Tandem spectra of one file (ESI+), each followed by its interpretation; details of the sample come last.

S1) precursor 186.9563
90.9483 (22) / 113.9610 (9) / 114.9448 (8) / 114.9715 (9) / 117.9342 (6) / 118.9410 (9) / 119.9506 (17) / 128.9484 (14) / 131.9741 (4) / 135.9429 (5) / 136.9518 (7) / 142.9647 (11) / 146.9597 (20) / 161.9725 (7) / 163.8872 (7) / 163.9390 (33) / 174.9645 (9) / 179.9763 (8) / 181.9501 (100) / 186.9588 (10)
Reads as inorganic or metal-containing ion. Elutes at 10.6 min.

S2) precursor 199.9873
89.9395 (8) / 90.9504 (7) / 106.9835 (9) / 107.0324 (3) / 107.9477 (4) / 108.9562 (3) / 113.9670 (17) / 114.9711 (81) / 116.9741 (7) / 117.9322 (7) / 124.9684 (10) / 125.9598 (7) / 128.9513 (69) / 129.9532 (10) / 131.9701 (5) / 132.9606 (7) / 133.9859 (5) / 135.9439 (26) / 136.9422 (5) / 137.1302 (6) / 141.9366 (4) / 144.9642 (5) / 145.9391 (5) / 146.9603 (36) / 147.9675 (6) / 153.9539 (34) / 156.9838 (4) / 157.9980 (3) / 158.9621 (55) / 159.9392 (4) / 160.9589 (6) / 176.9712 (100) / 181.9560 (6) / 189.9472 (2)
Reads as inorganic or metal-containing ion. Elutes at 10.6 min.

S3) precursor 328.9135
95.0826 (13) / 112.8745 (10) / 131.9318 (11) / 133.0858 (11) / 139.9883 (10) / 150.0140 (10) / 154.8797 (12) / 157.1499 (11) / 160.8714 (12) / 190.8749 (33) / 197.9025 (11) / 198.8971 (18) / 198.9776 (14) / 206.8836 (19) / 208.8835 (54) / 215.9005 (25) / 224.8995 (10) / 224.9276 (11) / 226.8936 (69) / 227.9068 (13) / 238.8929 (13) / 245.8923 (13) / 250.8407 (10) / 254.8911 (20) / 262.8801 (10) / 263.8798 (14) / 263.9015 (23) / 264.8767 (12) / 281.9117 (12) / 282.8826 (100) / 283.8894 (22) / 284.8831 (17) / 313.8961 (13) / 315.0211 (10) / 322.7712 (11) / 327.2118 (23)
Reads as inorganic or metal-containing ion. This scan alone may not settle the call. Elutes at 10.9 min.

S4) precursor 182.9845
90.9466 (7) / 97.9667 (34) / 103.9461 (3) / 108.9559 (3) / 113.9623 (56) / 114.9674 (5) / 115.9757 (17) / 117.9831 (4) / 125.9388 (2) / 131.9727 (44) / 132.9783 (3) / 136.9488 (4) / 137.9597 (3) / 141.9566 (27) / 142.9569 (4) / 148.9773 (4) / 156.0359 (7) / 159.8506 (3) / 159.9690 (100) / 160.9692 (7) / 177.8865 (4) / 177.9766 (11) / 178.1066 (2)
Reads as inorganic or metal-containing ion. Elutes at 10.9 min.

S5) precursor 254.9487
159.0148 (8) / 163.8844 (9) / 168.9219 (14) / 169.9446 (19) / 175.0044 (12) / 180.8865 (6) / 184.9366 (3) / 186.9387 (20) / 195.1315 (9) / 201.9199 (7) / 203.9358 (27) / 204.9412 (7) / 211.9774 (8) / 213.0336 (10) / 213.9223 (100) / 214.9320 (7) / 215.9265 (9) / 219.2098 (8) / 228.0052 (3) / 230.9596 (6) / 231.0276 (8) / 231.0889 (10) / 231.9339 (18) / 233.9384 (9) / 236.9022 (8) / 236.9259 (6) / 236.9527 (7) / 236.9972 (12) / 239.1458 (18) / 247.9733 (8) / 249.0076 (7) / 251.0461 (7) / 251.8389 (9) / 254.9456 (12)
Best ion formula, uncertain: C7H6Cl3N2O2+. Much of the strong signal is not assigned to this ion. Elutes at 11.0 min.

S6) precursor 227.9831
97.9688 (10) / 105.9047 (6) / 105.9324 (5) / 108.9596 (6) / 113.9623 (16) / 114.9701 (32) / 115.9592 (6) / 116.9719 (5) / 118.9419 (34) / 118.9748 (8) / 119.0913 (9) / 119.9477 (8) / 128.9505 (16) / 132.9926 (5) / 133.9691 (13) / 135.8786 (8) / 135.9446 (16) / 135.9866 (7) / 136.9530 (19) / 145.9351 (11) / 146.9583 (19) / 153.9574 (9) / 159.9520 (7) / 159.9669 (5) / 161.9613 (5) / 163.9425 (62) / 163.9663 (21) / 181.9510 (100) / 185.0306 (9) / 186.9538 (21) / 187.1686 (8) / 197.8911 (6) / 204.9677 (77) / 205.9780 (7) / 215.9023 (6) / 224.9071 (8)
Reads as inorganic or metal-containing ion. Elutes at 11.0 min.

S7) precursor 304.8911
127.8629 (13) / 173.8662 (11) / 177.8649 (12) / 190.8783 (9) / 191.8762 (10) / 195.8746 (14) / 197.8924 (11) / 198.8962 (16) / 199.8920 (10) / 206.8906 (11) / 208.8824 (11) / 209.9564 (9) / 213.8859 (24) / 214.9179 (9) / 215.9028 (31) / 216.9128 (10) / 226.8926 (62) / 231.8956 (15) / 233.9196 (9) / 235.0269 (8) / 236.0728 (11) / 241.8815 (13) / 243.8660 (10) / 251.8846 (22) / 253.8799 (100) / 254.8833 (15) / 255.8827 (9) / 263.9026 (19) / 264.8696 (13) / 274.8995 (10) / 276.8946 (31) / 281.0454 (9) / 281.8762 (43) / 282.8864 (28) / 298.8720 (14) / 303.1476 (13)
Reads as inorganic or metal-containing ion. This scan alone may not settle the call. Elutes at 11.0 min.

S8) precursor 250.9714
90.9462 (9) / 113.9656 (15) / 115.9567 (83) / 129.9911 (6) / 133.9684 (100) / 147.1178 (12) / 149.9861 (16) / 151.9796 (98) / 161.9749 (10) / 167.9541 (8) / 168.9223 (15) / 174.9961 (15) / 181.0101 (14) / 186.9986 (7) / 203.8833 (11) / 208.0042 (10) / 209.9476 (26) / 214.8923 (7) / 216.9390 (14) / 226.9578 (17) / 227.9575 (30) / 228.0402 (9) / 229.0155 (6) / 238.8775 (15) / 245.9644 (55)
Reads as inorganic or metal-containing ion. Elutes at 11.1 min.

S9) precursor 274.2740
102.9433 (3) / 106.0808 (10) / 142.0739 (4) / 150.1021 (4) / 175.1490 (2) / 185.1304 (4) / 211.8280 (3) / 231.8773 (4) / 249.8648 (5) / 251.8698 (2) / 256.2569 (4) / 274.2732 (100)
Best ion formula, uncertain: C16H36NO2+. Elutes at 11.6 min.

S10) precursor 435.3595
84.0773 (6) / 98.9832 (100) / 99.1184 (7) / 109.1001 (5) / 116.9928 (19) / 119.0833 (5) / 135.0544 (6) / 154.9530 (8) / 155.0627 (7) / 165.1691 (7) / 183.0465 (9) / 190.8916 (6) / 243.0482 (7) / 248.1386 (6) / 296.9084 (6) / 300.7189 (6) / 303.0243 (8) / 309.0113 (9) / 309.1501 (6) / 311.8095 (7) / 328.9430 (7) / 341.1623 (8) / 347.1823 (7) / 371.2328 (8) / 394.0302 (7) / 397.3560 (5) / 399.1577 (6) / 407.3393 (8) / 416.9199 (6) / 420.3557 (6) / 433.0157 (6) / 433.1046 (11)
Best ion formula, uncertain: C24H52O4P+. Class: Organic phosphoric acids and derivatives. Elutes at 11.6 min.
Peak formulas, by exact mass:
109.1001: C8H13+
98.9832: H4O4P+
Ranked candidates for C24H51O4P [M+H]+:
0.34 Tris(2-ethylhexyl)phosphate, CCCCC(CC)COP(=O)(OCC(CC)CCCC)OCC(CC)CCCC
0.04 trioctyl phosphate, CCCCCCCCOP(=O)(OCCCCCCCC)OCCCCCCCC
0.62 none of these

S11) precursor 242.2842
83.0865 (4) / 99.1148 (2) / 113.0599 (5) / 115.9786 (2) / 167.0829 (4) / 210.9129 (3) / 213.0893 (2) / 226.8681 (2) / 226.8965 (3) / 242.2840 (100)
Ion formula C16H36N+; adduct and structure open. Elutes at 11.7 min.

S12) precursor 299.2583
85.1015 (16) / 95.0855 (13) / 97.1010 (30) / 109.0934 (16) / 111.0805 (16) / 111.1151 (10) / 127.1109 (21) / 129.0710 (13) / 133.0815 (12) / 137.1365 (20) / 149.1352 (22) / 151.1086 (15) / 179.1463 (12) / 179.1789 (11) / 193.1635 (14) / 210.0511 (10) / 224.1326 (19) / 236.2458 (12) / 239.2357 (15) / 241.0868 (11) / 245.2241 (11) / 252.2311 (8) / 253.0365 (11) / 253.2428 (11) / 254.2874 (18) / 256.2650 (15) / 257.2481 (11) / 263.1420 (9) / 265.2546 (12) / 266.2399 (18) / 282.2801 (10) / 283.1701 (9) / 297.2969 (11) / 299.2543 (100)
Best ion formula, uncertain: C18H35O3+. Elutes at 11.9 min.

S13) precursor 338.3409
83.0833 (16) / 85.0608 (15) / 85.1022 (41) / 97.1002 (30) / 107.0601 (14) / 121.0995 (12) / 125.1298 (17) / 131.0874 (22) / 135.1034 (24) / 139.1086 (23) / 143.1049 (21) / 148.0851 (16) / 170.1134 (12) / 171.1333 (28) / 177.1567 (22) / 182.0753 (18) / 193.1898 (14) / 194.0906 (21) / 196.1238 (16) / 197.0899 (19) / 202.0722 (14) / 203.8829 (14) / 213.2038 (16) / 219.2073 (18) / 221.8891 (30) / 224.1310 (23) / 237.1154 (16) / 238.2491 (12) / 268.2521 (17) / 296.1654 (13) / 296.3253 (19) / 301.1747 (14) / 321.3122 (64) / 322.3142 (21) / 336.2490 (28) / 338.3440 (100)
Precursor loses NH3 to 321.3122. Small ions: 97.1002 C7H13+. Elutes at 12.0 min.

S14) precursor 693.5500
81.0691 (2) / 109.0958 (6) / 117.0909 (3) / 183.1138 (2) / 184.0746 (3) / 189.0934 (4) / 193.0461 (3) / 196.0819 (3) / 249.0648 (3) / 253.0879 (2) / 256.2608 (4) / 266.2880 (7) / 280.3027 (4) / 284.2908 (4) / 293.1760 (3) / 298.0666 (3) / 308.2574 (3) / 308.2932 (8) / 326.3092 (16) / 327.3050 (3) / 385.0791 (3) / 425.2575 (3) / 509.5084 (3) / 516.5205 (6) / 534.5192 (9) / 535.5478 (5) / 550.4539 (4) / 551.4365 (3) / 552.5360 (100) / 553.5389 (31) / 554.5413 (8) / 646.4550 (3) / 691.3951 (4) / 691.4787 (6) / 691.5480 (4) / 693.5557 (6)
Likely the lipid PE-Cer 35:0;O3 (C37H77N2O7P, [M+H]+). Elutes at 12.1 min.
Peak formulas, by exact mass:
693.5557: C37H78N2O7P+ precursor
550.4539: C30H65NO5P+ (C7H13NO2 lost)
534.5192: C35H68NO2+ (C2H10NO5P lost)
308.2932: C20H38NO+
256.2608: C16H34NO+

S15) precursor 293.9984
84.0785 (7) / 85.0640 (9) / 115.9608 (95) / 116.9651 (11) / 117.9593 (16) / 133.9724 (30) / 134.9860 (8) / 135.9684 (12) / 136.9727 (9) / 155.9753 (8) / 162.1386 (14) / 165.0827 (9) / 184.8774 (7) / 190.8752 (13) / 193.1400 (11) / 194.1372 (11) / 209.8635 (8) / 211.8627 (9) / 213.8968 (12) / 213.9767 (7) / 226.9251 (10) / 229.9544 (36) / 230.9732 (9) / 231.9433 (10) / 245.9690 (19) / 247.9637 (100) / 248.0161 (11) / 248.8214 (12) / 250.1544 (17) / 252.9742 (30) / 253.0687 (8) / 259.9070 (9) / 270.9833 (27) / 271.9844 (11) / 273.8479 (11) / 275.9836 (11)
Reads as inorganic or metal-containing ion. This scan alone may not settle the call. Elutes at 12.6 min.

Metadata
Organism: Homo sapiens
Acquired on: maXis
Material: feces (swab extract)
Extract: 90% ethanol
Study: AMG 500 09202016
